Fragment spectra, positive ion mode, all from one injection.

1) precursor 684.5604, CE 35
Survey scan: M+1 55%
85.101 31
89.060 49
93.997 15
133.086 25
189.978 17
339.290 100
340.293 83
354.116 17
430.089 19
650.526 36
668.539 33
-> By mass alone: 89.060 C4H9O2+, 85.101 C6H13+. Commonly read as 89.060 (polyethylene glycol unit), though other structures fit. RT = 8.1 min

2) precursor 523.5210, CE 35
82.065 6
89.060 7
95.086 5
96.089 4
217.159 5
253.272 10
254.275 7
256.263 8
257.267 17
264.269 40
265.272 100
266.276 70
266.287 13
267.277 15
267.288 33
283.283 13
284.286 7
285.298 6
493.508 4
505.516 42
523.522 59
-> By mass alone: 95.086 C7H11+, 89.060 C4H9O2+, 82.065 C5H8N+. RT = 7.7 min

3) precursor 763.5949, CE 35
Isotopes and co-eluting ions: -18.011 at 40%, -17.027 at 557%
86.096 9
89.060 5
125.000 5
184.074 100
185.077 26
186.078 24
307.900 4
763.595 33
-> Best ion formula, uncertain: C41H84N2O8P+. Confidence 0.68. RT = 7.5 min.
Annotated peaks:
- 86.096 = C5H12N+
- 125.000 = C2H6O4P+
- 184.074 = C5H15NO4P+
- 763.595 = precursor

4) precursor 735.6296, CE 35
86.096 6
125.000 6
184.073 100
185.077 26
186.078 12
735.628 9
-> Lipid SM 36:0;O2 (C41H85N2O6P, [M+H]+); chains and positions are not fixed. What was isolated is the M+2 isotope of that ion. Confidence 0.92. RT = 7.7 min

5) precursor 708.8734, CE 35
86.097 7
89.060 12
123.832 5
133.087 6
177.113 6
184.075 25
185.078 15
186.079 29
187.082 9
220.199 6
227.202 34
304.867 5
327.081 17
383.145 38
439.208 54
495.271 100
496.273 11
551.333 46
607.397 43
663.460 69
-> By mass alone: 89.060 C4H9O2+, 86.097 C5H12N+. RT = 6.5 min

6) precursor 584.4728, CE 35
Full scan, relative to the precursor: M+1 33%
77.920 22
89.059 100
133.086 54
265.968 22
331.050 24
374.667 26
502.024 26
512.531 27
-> Best ion formula, uncertain: C30H66NO9+. Confidence 0.61. RT = 7.6 min.
Annotated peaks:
- 89.059 = C4H9O2+
Ranked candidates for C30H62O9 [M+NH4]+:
- CCCCCCCCCCCCCCOCCOCCOCCOCCOCCOCCOCCOCCO: 38%
- none of these: 62%

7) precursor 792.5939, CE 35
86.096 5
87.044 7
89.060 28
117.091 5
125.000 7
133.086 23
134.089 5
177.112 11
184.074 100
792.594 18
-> By mass alone: 89.060 C4H9O2+, 87.044 C4H7O2+, 86.096 C5H12N+. Commonly read as 89.060 (polyethylene glycol unit), though other structures fit. The spectrum may be mixed. RT = 7.0 min

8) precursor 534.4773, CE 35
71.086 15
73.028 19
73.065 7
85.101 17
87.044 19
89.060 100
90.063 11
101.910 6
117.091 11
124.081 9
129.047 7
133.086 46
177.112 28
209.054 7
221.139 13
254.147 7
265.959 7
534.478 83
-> By mass alone: 117.091 C6H13O2+, 89.060 C4H9O2+, 87.044 C4H7O2+, 85.101 C6H13+, 73.065 C4H9O+, 73.028 C3H5O2+, 71.086 C5H11+. Commonly read as 89.060 (polyethylene glycol unit), though other structures fit. The spectrum may be mixed. RT = 6.8 min

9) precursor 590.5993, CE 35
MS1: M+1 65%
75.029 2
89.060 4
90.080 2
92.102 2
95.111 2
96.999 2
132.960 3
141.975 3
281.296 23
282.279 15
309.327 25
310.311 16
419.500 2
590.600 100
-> Formula candidates: C38H76N3O+, score 0.72. Top candidate: [M+H]+ of C38H75N3O. Under C38H76N3O+: fragments: 310.311 C20H40NO+, 309.327 C20H41N2+, 282.279 C18H36NO+, 281.296 C18H37N2+. RT = 7.0 min

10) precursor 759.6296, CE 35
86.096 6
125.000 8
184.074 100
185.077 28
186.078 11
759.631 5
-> Probably SM 38:2;O2, C43H85N2O6P, as [M+H]+. What was isolated is the M+2 isotope of that ion. Confidence 0.84. RT = 7.5 min

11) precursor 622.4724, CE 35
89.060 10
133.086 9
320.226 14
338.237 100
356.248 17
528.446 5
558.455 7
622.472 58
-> By mass alone: 89.060 C4H9O2+. The spectrum may be mixed. RT = 7.7 min

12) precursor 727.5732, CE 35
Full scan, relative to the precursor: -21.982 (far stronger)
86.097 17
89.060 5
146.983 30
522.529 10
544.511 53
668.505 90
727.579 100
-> By mass alone: 89.060 C4H9O2+, 86.097 C5H12N+. Commonly read as 86.097 (leucine or isoleucine immonium), though other structures fit. RT = 6.8 min

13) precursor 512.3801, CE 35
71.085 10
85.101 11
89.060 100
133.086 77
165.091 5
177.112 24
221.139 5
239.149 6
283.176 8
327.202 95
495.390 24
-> Formula candidates: C25H54NO9+, score 0.74. Top candidate: [M+NH4]+ of C25H50O9. Under C25H54NO9+: peaks explained: 327.202 C14H31O8+, 283.176 C12H27O7+, 239.149 C10H23O6+, 221.139 C10H21O5+, 177.112 C8H17O4+, 165.091 C10H13O2+, 89.060 C4H9O2+, 85.101 C6H13+, 71.085 C5H11+. RT = 7.3 min

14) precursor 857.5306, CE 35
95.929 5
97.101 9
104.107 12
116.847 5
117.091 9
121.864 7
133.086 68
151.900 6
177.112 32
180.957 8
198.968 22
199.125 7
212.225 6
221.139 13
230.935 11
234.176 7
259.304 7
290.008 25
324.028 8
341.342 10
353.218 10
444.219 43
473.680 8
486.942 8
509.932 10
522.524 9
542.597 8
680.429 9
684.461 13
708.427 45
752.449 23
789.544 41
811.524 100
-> Losses from the precursor: CH2O2 to 811.524. By mass alone: 117.091 C6H13O2+, 104.107 C5H14NO+, 97.101 C7H13+. The spectrum may be mixed. RT = 6.8 min

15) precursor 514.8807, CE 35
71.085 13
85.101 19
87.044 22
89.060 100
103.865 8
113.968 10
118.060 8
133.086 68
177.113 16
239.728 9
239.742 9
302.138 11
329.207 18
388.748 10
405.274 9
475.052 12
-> By mass alone: 89.060 C4H9O2+, 87.044 C4H7O2+, 85.101 C6H13+, 71.085 C5H11+. Commonly read as 89.060 (polyethylene glycol unit), though other structures fit. RT = 6.9 min

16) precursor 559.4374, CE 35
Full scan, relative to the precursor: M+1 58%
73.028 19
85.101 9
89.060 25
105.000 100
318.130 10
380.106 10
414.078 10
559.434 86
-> By mass alone: 89.060 C4H9O2+, 85.101 C6H13+, 73.028 C3H5O2+. Commonly read as 89.060 (polyethylene glycol unit), though other structures fit. RT = 6.8 min

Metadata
Organism or sample type: Homo sapiens
Acquired on: Obitrap ID-X Tribrid
Sample metadata: material: tibial bone; clinical group: deceased body donor; method: reversed-phase C18, positive ESI, lipidomics; decomposition stage: Fresh; time: 2-10 days (fresh, pre-placement)
Project: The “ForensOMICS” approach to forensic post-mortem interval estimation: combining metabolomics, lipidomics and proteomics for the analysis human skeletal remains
